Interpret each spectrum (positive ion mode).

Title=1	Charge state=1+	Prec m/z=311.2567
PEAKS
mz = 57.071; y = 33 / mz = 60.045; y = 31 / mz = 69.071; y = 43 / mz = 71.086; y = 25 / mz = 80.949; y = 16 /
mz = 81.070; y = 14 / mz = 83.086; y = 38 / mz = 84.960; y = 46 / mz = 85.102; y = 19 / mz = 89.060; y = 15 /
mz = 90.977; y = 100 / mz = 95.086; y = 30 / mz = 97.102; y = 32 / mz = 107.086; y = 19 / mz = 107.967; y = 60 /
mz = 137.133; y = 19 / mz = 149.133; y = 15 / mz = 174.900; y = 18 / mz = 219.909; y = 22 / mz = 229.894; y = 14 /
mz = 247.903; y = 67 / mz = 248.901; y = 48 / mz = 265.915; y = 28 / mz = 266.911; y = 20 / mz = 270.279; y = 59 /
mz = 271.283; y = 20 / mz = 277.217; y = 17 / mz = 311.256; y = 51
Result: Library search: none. No confident formula. Fragments with one fitting formula: 149.133 C11H17+, 137.133 C10H17+, 107.086 C8H11+, 97.102 C7H13+, 95.086 C7H11+, 89.060 C4H9O2+, 85.102 C6H13+, 83.086 C6H11+, 81.070 C6H9+. Retention 388 s.

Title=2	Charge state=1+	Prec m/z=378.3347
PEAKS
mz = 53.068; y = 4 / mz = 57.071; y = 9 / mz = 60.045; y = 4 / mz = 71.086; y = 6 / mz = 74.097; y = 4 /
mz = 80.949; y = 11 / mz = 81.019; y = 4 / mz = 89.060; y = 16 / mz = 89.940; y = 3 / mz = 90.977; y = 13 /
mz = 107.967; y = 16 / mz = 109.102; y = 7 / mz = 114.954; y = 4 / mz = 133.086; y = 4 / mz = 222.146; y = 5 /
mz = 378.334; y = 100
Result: Ion formula C22H45NNaO2+; adduct and structure open. Another ion of the same compound would help confirm this. Retention 389 s.

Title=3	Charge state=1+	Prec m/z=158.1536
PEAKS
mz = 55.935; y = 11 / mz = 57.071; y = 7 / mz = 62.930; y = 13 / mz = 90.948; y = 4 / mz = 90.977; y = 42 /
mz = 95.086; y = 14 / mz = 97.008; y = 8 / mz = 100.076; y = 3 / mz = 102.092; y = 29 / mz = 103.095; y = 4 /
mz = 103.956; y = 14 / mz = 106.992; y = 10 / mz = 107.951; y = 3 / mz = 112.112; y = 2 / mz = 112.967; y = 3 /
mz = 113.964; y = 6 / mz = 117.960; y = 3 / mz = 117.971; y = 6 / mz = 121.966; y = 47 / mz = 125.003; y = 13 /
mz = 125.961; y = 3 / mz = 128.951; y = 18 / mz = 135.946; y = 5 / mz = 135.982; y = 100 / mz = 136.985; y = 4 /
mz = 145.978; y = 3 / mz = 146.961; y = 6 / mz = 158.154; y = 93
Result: Tentative composition C9H20NO+. Much of the strong signal is not assigned to this ion. Retention 389 s.

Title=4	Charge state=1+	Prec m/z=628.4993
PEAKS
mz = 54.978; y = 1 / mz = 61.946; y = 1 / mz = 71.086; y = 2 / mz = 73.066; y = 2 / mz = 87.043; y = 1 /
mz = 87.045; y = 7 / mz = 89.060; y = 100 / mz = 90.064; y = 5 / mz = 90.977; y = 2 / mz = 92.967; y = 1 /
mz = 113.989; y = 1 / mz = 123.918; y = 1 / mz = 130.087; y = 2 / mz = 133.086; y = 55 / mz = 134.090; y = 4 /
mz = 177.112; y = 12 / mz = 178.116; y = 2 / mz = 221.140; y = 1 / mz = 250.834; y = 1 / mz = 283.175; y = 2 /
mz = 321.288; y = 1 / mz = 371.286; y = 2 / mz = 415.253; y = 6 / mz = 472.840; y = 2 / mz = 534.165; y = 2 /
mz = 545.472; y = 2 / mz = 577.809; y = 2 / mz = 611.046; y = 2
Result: Tentatively CCCCCCCCCCCCCCOCCOCCOCCOCCOCCOCCOCCOCCOCCO or a related isomer (C32H66O10, [M+NH4]+). Class: Organooxygen compounds. Estimated probability 0.64. Retention 390 s.
Annotated peaks: 87.045 C4H7O2+ | 89.060 C4H9O2+ | 133.086 C6H13O3+ | 177.112 C8H17O4+
Chance of each structure for C32H66O10 [M+NH4]+: CCCCCCCCCCCCCCOCCOCCOCCOCCOCCOCCOCCOCCOCCO (0.64) | something else (0.36)

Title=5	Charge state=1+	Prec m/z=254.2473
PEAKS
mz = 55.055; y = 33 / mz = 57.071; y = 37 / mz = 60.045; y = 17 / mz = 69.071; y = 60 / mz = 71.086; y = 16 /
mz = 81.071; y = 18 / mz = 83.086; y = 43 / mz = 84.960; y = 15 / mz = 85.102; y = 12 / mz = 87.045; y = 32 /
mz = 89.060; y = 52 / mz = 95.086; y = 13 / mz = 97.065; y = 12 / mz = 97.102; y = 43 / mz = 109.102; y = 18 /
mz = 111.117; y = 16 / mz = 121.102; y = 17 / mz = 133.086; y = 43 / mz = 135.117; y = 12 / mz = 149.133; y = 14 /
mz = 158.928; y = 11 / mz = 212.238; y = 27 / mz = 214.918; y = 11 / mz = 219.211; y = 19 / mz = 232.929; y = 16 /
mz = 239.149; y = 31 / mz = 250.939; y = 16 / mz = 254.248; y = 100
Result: Likely formula C16H31NO ([M+H]+, ion C16H32NO+). Estimated probability 0.79. Retention 390 s.
Annotated peaks: 55.055 C4H7+ (C12H25NO lost) | 57.071 C4H9+ (C12H23NO lost) | 60.045 C2H6NO+ (C14H26 lost) | 69.071 C5H9+ (C11H23NO lost) | 71.086 C5H11+ (C11H21NO lost) | 81.071 C6H9+ (C10H23NO lost) | 83.086 C6H11+ (C10H21NO lost) | 85.102 C6H13+ (C10H19NO lost) | 95.086 C7H11+ (C9H21NO lost) | 97.065 C6H9O+ (C10H23N lost) | 97.102 C7H13+ (C9H19NO lost) | 109.102 C8H13+ (C8H19NO lost) | 111.117 C8H15+ (C8H17NO lost) | 121.102 C9H13+ (C7H19NO lost) | 135.117 C10H15+ (C6H17NO lost) | 212.238 C14H30N+ (C2H2O lost) | 219.211 C16H27+ (H2O + NH3 lost) | 254.248 C16H32NO+ (precursor)

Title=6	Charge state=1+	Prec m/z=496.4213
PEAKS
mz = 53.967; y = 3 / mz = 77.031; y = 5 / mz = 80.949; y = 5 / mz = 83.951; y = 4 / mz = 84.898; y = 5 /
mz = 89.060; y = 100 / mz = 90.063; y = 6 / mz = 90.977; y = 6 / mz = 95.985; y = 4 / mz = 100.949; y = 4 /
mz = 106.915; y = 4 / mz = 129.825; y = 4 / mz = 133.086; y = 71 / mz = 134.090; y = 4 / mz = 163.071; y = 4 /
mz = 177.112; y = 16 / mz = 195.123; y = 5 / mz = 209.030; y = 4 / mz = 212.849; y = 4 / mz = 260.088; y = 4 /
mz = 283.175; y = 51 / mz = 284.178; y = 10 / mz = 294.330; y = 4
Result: Likely formula C26H54O7 ([M+NH4]+, ion C26H58NO7+). Estimated probability 0.89. Retention 391 s.
Annotated peaks: 195.123 C8H19O5+ | 283.175 C12H27O7+
Chance of each structure for C26H54O7 [M+NH4]+: 3,6,9,12,15,18-Hexaoxadotriacontan-1-ol, CCCCCCCCCCCCCCOCCOCCOCCOCCOCCOCCO (0.30) | CCCCCCCCCCCCC(C)OCCOCCOCCOCCOCCOCCO (in silico) (0.07) | something else (0.63)

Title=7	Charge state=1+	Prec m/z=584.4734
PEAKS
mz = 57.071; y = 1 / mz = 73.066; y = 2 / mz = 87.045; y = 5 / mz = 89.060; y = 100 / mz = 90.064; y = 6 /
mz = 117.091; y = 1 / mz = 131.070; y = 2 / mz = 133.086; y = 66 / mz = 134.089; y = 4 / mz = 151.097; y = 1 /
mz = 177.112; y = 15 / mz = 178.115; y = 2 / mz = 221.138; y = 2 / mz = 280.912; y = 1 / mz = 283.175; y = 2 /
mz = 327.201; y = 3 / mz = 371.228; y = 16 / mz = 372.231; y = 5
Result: Tentatively CCCCCCCCCCCCCCOCCOCCOCCOCCOCCOCCOCCOCCO or a related isomer (C30H62O9, [M+NH4]+). Estimated probability 0.60. Retention 391 s.
Annotated peaks: 87.045 C4H7O2+ | 89.060 C4H9O2+ | 133.086 C6H13O3+ | 177.112 C8H17O4+ | 371.228 C16H35O9+
Chance of each structure for C30H62O9 [M+NH4]+: CCCCCCCCCCCCCCOCCOCCOCCOCCOCCOCCOCCOCCO (0.60) | something else (0.40)

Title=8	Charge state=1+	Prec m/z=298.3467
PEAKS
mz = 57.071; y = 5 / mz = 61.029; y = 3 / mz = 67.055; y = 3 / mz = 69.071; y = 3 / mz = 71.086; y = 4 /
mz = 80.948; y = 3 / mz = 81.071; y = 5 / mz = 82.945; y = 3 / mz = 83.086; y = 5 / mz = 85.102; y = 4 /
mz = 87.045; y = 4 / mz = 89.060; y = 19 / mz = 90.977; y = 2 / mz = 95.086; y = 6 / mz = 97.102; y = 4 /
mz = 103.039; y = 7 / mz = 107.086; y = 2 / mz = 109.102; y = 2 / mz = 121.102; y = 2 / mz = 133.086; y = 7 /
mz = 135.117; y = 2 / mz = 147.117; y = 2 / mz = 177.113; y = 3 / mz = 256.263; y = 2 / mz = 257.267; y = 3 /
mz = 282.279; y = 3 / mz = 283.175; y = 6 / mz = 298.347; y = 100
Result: Tentative composition C20H44N+. A better scan would help confirm this. Retention 392 s.

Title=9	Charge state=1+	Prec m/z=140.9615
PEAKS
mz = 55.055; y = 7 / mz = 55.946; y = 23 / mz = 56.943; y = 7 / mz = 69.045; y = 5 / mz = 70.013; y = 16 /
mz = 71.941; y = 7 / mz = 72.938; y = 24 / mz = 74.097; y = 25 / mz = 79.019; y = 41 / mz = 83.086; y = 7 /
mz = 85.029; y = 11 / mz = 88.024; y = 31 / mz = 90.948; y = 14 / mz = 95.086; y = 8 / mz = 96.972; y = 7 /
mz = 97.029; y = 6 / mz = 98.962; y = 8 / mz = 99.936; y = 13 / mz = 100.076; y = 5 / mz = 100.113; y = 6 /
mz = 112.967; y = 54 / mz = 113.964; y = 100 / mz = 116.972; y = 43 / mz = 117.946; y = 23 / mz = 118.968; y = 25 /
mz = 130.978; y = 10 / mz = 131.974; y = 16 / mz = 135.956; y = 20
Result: Reads as inorganic or metal-containing ion. Estimated probability 0.80. Retention 392 s.

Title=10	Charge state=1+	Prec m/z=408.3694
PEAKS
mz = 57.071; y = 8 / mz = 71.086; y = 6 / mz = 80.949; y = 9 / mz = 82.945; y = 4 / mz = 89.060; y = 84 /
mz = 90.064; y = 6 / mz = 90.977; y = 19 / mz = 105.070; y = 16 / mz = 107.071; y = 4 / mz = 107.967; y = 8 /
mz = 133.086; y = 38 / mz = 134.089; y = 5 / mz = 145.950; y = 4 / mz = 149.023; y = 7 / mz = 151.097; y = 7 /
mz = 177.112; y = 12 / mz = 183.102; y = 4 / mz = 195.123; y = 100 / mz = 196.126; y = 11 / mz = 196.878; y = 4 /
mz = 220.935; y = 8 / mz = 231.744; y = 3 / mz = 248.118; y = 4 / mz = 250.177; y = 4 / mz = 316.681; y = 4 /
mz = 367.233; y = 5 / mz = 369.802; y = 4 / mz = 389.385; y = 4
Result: Likely formula C22H46O5 ([M+NH4]+, ion C22H50NO5+). Estimated probability 0.80. Retention 392 s.
Annotated peaks: 57.071 C4H9+ | 71.086 C5H11+ | 105.070 C8H9+ | 151.097 C6H15O4+ | 195.123 C8H19O5+
Chance of each structure for C22H46O5 [M+NH4]+: 2-[2-[2-(2-tetradecoxyethoxy)ethoxy]ethoxy]ethanol, CCCCCCCCCCCCCCOCCOCCOCCOCCO (0.29) | CCCCCCCCCCCCC(C)OCCOCCOCCOCCO (in silico) (0.03) | something else (0.68)

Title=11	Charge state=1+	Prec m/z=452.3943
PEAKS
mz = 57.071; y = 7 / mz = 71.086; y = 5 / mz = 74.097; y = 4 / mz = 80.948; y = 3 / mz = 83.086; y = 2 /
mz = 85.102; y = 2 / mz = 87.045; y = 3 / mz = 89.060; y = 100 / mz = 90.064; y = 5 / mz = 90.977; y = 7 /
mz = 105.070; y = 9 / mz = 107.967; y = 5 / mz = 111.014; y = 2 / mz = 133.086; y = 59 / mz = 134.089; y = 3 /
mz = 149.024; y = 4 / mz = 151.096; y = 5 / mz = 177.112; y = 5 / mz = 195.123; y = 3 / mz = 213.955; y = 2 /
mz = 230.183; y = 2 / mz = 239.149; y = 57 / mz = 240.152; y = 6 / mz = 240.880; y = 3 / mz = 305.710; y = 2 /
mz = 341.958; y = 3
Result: Likely CCCCCCCCCCCCCCOCCOCCOCCOCCOCCO or a close isomer (C24H50O6, [M+NH4]+). Class: Organooxygen compounds. Estimated probability 0.73. Retention 393 s.
Annotated peaks: 57.071 C4H9+ | 71.086 C5H11+ | 105.070 C8H9+ | 151.096 C6H15O4+ | 239.149 C10H23O6+
Chance of each structure for C24H50O6 [M+NH4]+: CCCCCCCCCCCCCCOCCOCCOCCOCCOCCO (0.73) | something else (0.27)

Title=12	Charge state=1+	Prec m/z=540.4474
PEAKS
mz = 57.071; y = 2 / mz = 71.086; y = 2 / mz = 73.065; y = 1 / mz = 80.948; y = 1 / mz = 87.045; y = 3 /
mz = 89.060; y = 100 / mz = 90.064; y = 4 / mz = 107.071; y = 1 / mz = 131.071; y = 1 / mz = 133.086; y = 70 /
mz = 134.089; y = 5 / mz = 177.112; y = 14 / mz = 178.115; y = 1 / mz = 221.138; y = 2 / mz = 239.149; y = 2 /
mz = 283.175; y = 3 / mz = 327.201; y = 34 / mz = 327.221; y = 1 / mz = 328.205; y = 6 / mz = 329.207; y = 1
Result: Tentatively CCCCCCCCCCCCCCOCCOCCOCCOCCOCCOCCOCCO or a related isomer (C28H58O8, [M+NH4]+). Estimated probability 0.60. Retention 393 s.
Annotated peaks: 327.201 C14H31O8+
Chance of each structure for C28H58O8 [M+NH4]+: CCCCCCCCCCCCCCOCCOCCOCCOCCOCCOCCOCCO (0.60) | something else (0.40)

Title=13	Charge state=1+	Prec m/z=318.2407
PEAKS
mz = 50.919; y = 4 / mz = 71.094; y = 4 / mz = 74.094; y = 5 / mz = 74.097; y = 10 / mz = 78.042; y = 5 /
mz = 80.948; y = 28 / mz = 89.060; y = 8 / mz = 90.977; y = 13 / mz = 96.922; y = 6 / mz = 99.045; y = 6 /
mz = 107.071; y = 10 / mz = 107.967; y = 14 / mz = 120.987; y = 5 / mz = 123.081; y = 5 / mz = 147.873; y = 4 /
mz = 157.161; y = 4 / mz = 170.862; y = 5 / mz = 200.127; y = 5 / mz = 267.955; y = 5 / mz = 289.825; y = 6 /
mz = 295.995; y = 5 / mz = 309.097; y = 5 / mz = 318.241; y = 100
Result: Ion formula C18H33NNaO2+; adduct and structure open. Another ion of the same compound would help confirm this. Retention 393 s.

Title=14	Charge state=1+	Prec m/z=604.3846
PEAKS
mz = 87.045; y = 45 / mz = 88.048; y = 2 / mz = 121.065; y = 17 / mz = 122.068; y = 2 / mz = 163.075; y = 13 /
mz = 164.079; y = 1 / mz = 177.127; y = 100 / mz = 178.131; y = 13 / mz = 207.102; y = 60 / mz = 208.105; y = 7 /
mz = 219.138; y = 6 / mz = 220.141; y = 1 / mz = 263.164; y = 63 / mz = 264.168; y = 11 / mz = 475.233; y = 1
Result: Likely Cc1cc(CCC(=O)OCCOCCOCCOC(=O)CCc2cc(C)c(O)c(C(C)(C)C)c2)cc(C(C)(C)C)c1O (C34H50O8, [M+NH4]+). Class: Benzene and substituted derivatives. Estimated probability 0.85. Retention 394 s.
Annotated peaks: 87.045 C4H7O2+ | 121.065 C8H9O+ | 163.075 C10H11O2+ | 177.127 C12H17O+ (*Cc1cc(C)c(O)c(C(C)(C)C)c1) | 207.102 C12H15O3+ | 219.138 C14H19O2+ (*C(=O)CCc1cc(C)c(O)c(C(C)(C)C)c1) | 263.164 C16H23O3+ (*CCOC(=O)CCc1cc(C)c(O)c(C(C)(C)C)c1)
Chance of each structure for C34H50O8 [M+NH4]+: Cc1cc(CCC(=O)OCCOCCOCCOC(=O)CCc2cc(C)c(O)c(C(C)(C)C)c2)cc(C(C)(C)C)c1O (0.85) | something else (0.15)

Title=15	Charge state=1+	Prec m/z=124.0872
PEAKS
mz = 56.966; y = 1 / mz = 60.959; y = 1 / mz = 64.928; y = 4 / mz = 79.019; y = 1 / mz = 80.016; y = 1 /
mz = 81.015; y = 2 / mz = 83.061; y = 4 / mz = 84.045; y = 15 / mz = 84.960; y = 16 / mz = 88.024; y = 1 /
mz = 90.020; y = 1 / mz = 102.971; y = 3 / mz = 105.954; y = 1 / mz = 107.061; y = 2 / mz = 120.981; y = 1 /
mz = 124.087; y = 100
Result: Ion formula C6H10N3+; adduct and structure open. A better scan would help confirm this. Retention 396 s.

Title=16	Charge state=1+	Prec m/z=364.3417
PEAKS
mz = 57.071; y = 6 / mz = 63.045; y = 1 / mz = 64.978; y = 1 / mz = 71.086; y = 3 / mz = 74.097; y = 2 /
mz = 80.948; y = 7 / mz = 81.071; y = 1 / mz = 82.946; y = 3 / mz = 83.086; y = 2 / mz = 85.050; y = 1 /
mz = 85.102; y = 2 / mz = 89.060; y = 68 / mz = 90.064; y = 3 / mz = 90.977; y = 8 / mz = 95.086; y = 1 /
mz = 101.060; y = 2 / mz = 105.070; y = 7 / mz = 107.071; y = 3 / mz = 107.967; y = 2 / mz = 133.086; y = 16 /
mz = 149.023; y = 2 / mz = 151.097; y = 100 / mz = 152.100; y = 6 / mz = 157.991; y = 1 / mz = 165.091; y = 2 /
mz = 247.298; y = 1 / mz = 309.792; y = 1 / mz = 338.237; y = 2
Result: Tentatively 2-[2-(2-tetradecoxyethoxy)ethoxy]ethanol, CCCCCCCCCCCCCCOCCOCCOCCO or a related isomer (C20H42O4, [M+NH4]+). Class: Organooxygen compounds. Estimated probability 0.57. Retention 397 s.
Annotated peaks: 57.071 C4H9+ | 105.070 C8H9+ | 151.097 C6H15O4+
Chance of each structure for C20H42O4 [M+NH4]+: 2-[2-(2-tetradecoxyethoxy)ethoxy]ethanol, CCCCCCCCCCCCCCOCCOCCOCCO (0.57) | something else (0.43)

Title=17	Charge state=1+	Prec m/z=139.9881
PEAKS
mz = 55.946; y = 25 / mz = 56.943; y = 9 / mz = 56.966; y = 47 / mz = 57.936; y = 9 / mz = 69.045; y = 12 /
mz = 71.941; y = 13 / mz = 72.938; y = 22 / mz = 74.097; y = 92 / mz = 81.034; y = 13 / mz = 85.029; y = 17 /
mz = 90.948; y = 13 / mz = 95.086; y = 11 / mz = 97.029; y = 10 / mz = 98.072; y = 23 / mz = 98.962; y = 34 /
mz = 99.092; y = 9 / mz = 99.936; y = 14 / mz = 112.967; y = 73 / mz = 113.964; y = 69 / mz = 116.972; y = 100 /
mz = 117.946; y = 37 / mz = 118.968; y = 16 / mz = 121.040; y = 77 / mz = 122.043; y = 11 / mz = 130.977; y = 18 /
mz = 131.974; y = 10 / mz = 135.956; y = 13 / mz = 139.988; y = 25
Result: Reads as inorganic or metal-containing ion. A better scan would help confirm this. Estimated probability 0.78. Retention 403 s.

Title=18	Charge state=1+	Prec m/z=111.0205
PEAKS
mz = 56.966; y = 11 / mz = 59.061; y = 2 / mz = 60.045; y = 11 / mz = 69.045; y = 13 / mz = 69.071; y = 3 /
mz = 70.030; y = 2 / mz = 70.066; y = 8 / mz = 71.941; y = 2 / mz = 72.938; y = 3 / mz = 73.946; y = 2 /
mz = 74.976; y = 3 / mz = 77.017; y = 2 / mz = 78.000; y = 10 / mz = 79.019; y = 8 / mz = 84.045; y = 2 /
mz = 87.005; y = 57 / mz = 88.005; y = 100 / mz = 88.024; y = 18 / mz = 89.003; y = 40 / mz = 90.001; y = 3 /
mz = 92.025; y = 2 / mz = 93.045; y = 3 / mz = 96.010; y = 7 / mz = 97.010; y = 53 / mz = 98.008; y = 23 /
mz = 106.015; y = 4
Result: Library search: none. No confident formula. Retention 405 s.

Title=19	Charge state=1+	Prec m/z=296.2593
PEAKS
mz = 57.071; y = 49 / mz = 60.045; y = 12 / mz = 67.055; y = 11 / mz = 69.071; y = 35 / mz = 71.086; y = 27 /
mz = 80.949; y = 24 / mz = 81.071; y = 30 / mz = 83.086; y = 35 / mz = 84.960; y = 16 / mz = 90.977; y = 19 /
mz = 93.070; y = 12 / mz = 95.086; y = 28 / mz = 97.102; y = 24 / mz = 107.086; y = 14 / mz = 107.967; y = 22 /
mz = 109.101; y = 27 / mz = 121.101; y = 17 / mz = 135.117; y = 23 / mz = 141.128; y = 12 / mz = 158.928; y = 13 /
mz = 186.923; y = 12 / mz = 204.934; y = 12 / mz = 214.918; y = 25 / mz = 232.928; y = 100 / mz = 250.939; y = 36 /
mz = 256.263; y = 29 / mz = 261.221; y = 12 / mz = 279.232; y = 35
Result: Tentative composition C18H34NO2+. Estimated probability 0.89. Retention 408 s.
Annotated peaks: 57.071 C4H9+ | 67.055 C5H7+ | 69.071 C5H9+ | 71.086 C5H11+ | 81.071 C6H9+ | 83.086 C6H11+ | 93.070 C7H9+ | 95.086 C7H11+ | 97.102 C7H13+ (C11H21NO2 lost) | 107.086 C8H11+ (C10H23NO2 lost) | 109.101 C8H13+ (C10H21NO2 lost) | 121.101 C9H13+ (C9H21NO2 lost) | 135.117 C10H15+ (C8H19NO2 lost) | 141.128 C9H17O+ (C9H17NO lost) | 261.221 C18H29O+ (H2O + NH3 lost) | 279.232 C18H31O2+ (NH3 lost)

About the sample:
Mass spectrometer: Q Exactive
Study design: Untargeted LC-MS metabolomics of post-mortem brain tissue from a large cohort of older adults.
Run type: blank
Title: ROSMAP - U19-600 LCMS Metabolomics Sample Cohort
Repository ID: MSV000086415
